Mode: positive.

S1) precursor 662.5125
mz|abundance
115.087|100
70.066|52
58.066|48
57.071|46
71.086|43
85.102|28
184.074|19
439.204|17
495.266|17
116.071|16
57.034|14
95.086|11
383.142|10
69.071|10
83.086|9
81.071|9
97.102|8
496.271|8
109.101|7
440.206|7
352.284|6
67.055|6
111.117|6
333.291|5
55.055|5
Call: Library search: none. Formula: undetermined. Low-mass fragments fit 116.071 C5H10NO2+, 115.087 C5H11N2O+, 111.117 C8H15+, 109.101 C8H13+, 97.102 C7H13+, 95.086 C7H11+, 85.102 C6H13+, 83.086 C6H11+, 81.071 C6H9+, 71.086 C5H11+, 70.066 C4H8N+, 69.071 C5H9+, 67.055 C5H7+, 58.066 C3H8N+. Eluted at 1006 s.

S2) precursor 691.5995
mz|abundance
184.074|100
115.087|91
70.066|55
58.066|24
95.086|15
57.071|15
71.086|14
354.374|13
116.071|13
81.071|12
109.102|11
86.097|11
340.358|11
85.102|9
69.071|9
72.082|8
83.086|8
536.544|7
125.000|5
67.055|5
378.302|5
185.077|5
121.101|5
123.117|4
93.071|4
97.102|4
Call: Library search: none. Formula: undetermined. Low-mass fragments fit 116.071 C5H10NO2+, 115.087 C5H11N2O+, 109.102 C8H13+, 95.086 C7H11+, 86.097 C5H12N+, 85.102 C6H13+, 83.086 C6H11+, 81.071 C6H9+, 72.082 C4H10N+, 71.086 C5H11+, 70.066 C4H8N+, 69.071 C5H9+, 58.066 C3H8N+, 57.071 C4H9+. Eluted at 991 s.

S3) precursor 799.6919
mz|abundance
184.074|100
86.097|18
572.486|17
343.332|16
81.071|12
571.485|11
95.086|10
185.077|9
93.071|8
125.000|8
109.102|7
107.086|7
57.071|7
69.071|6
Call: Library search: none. Formula: undetermined. Low-mass fragments fit 109.102 C8H13+, 107.086 C8H11+, 95.086 C7H11+, 93.071 C7H9+, 86.097 C5H12N+, 81.071 C6H9+, 69.071 C5H9+, 57.071 C4H9+. Eluted at 1057 s.

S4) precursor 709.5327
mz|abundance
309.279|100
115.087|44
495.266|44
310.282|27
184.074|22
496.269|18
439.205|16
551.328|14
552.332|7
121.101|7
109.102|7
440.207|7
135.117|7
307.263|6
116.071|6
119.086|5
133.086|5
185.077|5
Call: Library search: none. Formula: undetermined. Low-mass fragments fit 119.086 C9H11+, 116.071 C5H10NO2+, 115.087 C5H11N2O+, 109.102 C8H13+. Eluted at 1072 s.

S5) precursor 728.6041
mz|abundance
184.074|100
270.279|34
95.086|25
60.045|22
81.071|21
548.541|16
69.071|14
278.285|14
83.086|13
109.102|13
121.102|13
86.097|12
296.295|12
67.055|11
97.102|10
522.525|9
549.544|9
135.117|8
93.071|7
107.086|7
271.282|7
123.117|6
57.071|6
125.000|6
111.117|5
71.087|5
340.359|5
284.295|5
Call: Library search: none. Formula: undetermined. Low-mass fragments fit 123.117 C9H15+, 111.117 C8H15+, 109.102 C8H13+, 107.086 C8H11+, 97.102 C7H13+, 95.086 C7H11+, 93.071 C7H9+, 86.097 C5H12N+, 83.086 C6H11+, 81.071 C6H9+, 69.071 C5H9+, 67.055 C5H7+, 60.045 C2H6NO+, 57.071 C4H9+. Eluted at 990 s.

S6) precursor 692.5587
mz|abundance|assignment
115.087|100|
58.066|95|C3H8N+
70.066|53|C4H8N+
184.074|42|C5H15NO4P+
57.071|30|C4H9+
71.086|28|C5H11+
85.102|17|C6H13+
72.082|15|C4H10N+
116.071|14|C5H10NO2+
69.071|10|C5H9+
81.071|10|C6H9+
95.086|9|C7H11+
83.086|9|C6H11+
109.102|7|C8H13+
97.102|6|C7H13+
86.097|6|C5H12N+
57.034|6|C3H5O+
536.539|5|
67.055|5|C5H7+
116.090|4|
123.117|4|C9H15+
380.316|4|C23H42NO3+
Call: The ion is C38H79NO7P+. Class: Glycerophospholipids. This scan alone may not settle the call. Estimated probability 0.92. Eluted at 1028 s.

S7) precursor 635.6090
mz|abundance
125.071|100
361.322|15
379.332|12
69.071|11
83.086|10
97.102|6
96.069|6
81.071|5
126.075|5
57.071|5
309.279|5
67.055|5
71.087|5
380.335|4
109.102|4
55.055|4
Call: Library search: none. Candidate ion formulas, none certain: C40H79N2O3+, score 0.67. Top candidate: [M+H]+ of C40H78N2O3. Assuming C40H79N2O3+: assigned ions: 379.332 C23H43N2O2+, 309.279 C20H37O2+, 125.071 C6H9N2O+, 109.102 C8H13+, 97.102 C7H13+, 83.086 C6H11+, 81.071 C6H9+, 71.087 C5H11+, 69.071 C5H9+, 67.055 C5H7+, 57.071 C4H9+, 55.055 C4H7+. Eluted at 1042 s.

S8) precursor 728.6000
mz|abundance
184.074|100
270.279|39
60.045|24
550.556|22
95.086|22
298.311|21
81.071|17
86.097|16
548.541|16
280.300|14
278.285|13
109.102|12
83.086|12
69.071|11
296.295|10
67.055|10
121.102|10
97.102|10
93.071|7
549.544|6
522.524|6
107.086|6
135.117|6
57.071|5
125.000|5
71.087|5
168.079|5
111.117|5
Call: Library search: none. Formula: undetermined. Precursor loses C6H12O6 to 548.541. Low-mass fragments fit 109.102 C8H13+, 107.086 C8H11+, 97.102 C7H13+, 95.086 C7H11+, 93.071 C7H9+, 86.097 C5H12N+, 83.086 C6H11+, 81.071 C6H9+, 71.087 C5H11+, 69.071 C5H9+, 67.055 C5H7+, 60.045 C2H6NO+. Eluted at 1033 s.

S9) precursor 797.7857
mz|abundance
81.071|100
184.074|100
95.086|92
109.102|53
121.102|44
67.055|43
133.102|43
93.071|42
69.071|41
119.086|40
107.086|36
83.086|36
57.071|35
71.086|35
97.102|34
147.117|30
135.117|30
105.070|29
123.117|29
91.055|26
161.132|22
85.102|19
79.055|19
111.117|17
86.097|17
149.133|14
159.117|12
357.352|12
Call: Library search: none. Formula: undetermined. Low-mass fragments fit 159.117 C12H15+, 149.133 C11H17+, 147.117 C11H15+, 133.102 C10H13+, 123.117 C9H15+, 119.086 C9H11+, 111.117 C8H15+, 109.102 C8H13+, 107.086 C8H11+, 105.070 C8H9+, 97.102 C7H13+, 95.086 C7H11+, 93.071 C7H9+, 91.055 C7H7+, 86.097 C5H12N+, 85.102 C6H13+, 83.086 C6H11+, 81.071 C6H9+, 79.055 C6H7+, 71.086 C5H11+, 69.071 C5H9+, 67.055 C5H7+, 57.071 C4H9+. Eluted at 1008 s.

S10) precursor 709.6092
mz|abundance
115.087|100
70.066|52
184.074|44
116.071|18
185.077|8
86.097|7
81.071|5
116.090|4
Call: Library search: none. Formula: undetermined. Low-mass fragments fit 116.071 C5H10NO2+, 115.087 C5H11N2O+, 86.097 C5H12N+, 70.066 C4H8N+. Eluted at 1023 s.

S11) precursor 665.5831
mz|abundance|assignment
115.087|100|C5H11N2O+
70.066|49|C4H8N+
58.066|33|C3H8N+
57.071|24|C4H9+
71.086|21|C5H11+
116.071|15|C5H10NO2+
85.102|13|C6H13+
495.266|10|
184.074|10|
439.204|8|
81.071|8|C6H9+
83.086|8|C6H11+
383.142|8|
69.071|7|C5H9+
97.102|7|C7H13+
352.286|6|C21H38NO3+
109.102|6|C8H13+
333.292|6|C21H37N2O+
95.086|6|C7H11+
57.034|6|C3H5O+
440.207|6|
116.090|5|
496.269|4|
135.117|4|
133.098|4|C5H13N2O2+
Call: C40H77N2O5+; most likely C40H76N2O5 as [M+H]+. No structure assigned. Class: Carboxylic acids and derivatives. Estimated probability 0.98. Eluted at 1002 s.
Ranked candidates for C40H76N2O5 [M+H]+: CCCCCCCCCC=CCCCCCCCC(=O)OC(CCCCCCCC)CCCCCCC(=O)NC(CCCN)C(=O)O: 0.08; CCCCCCCCCCCCCC(CC(=O)NC(CCCN)C(=O)O)OC(=O)CCCCCCCCCC1CC1CCCCCC: 0.05; not listed: 0.87

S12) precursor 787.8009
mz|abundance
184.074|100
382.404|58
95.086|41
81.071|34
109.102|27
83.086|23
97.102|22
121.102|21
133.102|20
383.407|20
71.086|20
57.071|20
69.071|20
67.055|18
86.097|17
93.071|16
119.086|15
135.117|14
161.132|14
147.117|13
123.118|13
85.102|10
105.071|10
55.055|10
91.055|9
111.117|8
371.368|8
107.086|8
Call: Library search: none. Formula: undetermined. Low-mass fragments fit 161.132 C12H17+, 133.102 C10H13+, 123.118 C9H15+, 119.086 C9H11+, 111.117 C8H15+, 109.102 C8H13+, 107.086 C8H11+, 105.071 C8H9+, 97.102 C7H13+, 95.086 C7H11+, 93.071 C7H9+, 91.055 C7H7+, 86.097 C5H12N+, 85.102 C6H13+, 83.086 C6H11+, 81.071 C6H9+, 71.086 C5H11+, 69.071 C5H9+, 67.055 C5H7+. Eluted at 1016 s.

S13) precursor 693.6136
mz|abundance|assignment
115.087|100|C5H11N2O+
58.066|91|C3H8N+
70.066|56|C4H8N+
57.071|37|C4H9+
71.086|32|C5H11+
495.265|28|
83.086|24|C6H11+
85.102|22|C6H13+
69.071|20|C5H9+
95.086|19|C7H11+
81.071|19|C6H9+
116.071|18|C5H10NO2+
109.102|16|C8H13+
97.102|14|C7H13+
439.205|13|
93.071|11|C7H9+
67.055|9|C5H7+
57.034|8|C3H5O+
121.102|8|
107.086|8|C8H11+
97.065|7|C6H9O+
496.270|7|
184.074|6|
116.091|6|
135.117|6|
123.081|6|C8H11O+
95.050|6|C6H7O+
105.070|5|C8H9+
Call: C42H81N2O5+; most likely C42H80N2O5 as [M+H]+. No structure assigned. Estimated probability 0.82. Eluted at 1079 s.
Ranked candidates for C42H80N2O5 [M+H]+: CCCCCCCCCC=CCCCCCCCC(=O)OC(CCCCCCCCC)CCCCCCCC(=O)NC(CCCN)C(=O)O: 0.08; CCCCCCCCCCC=CCCCCCC(CCCCCCCC(=O)NC(CCCN)C(=O)O)OC(=O)CCCCCCCCCC: 0.04; not listed: 0.88

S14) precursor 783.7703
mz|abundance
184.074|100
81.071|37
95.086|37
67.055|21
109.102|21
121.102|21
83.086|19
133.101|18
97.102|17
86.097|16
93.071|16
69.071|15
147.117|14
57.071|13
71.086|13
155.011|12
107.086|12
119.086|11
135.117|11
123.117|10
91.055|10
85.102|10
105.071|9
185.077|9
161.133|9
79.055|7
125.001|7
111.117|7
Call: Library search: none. Formula: undetermined. Low-mass fragments fit 161.133 C12H17+, 147.117 C11H15+, 133.101 C10H13+, 123.117 C9H15+, 119.086 C9H11+, 111.117 C8H15+, 109.102 C8H13+, 107.086 C8H11+, 105.071 C8H9+, 97.102 C7H13+, 95.086 C7H11+, 93.071 C7H9+, 91.055 C7H7+, 86.097 C5H12N+, 85.102 C6H13+, 83.086 C6H11+, 81.071 C6H9+, 79.055 C6H7+, 71.086 C5H11+, 69.071 C5H9+, 67.055 C5H7+, 57.071 C4H9+. Eluted at 1003 s.

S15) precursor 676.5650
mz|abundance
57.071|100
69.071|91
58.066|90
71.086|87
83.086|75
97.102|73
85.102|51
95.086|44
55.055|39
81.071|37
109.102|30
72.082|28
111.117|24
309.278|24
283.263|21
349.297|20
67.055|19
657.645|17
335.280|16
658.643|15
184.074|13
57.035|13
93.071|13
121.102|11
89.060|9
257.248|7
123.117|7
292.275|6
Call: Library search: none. Candidate ion formulas, none certain: C37H78N3O5S+, score 0.10. Low-mass fragments fit 123.117 C9H15+, 111.117 C8H15+, 109.102 C8H13+, 97.102 C7H13+, 95.086 C7H11+, 93.071 C7H9+, 89.060 C4H9O2+, 85.102 C6H13+, 83.086 C6H11+, 81.071 C6H9+, 72.082 C4H10N+, 71.086 C5H11+, 69.071 C5H9+, 58.066 C3H8N+, 57.071 C4H9+, 55.055 C4H7+. Eluted at 1083 s.

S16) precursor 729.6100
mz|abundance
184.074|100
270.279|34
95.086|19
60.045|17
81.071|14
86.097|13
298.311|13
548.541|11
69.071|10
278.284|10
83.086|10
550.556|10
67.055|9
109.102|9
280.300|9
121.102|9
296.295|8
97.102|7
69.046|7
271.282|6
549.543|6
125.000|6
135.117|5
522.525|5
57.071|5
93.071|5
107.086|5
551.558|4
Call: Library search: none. Formula: undetermined. Low-mass fragments fit 109.102 C8H13+, 97.102 C7H13+, 95.086 C7H11+, 86.097 C5H12N+, 83.086 C6H11+, 81.071 C6H9+, 69.071 C5H9+, 69.046 C3H5N2+, 67.055 C5H7+, 60.045 C2H6NO+. Eluted at 1024 s.

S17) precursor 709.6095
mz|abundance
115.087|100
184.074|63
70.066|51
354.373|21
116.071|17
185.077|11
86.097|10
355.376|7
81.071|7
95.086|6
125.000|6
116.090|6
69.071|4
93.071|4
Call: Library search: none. Formula: undetermined. Low-mass fragments fit 116.071 C5H10NO2+, 115.087 C5H11N2O+, 95.086 C7H11+, 86.097 C5H12N+, 81.071 C6H9+, 70.066 C4H8N+. Eluted at 990 s.

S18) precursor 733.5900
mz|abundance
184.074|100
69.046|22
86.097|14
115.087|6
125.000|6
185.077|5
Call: Likely the lipid PC O-33:1 (C41H82NO7P, [M+H]+). The selected precursor is its M+1 isotope peak. Estimated probability 0.85. Eluted at 1085 s.

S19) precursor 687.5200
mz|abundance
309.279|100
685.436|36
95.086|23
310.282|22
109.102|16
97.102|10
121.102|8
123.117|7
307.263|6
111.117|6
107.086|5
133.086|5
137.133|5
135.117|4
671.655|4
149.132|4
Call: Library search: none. Formula: undetermined. Low-mass fragments fit 133.086 C6H13O3+, 123.117 C9H15+, 111.117 C8H15+, 109.102 C8H13+, 107.086 C8H11+, 97.102 C7H13+, 95.086 C7H11+. Eluted at 1065 s.

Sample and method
Organism: Theonella swinhoei
Mass spectrometer: Q Exactive
Preparation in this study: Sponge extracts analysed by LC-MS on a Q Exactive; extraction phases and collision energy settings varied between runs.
Sample: extract: 1-phase extraction
Study: Theonella swinhoei (white chemotype)
Accession: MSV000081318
